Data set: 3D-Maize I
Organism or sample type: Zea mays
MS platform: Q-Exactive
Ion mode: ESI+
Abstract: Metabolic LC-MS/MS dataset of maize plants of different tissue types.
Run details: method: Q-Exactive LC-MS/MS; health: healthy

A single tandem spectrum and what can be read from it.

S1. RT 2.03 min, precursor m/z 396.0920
185.042 [100] "C6H10NaO5+"
231.047 [46] "C7H12NaO7+"
203.056 [20] "C8H11O6+"
177.055 [17] "C10H9O3+"
396.092 [15] "precursor"
161.062 [11]
271.109 [11]
186.046 [10]
145.030 [8]
85.030 [7]
215.071 [7] "C13H11O3+"
161.047 [6]
169.049 [5]
207.067 [5]
379.091 [3]
163.040 [3]
345.111 [3]
127.040 [3]
184.051 [2]
242.105 [2]
147.045 [2]
224.094 [2]
229.100 [2]
125.022 [2]
193.088 [2]
Assignment: [M+Na]+ of C15H19NO10; a weak lead is DIMBOA + O-Hex, COc1ccc2c(c1)OC(OC1OC(CO)C(O)C(O)C1O)C(=O)N2O or something close to it. This scan alone may not settle the call. Confidence 0.67.
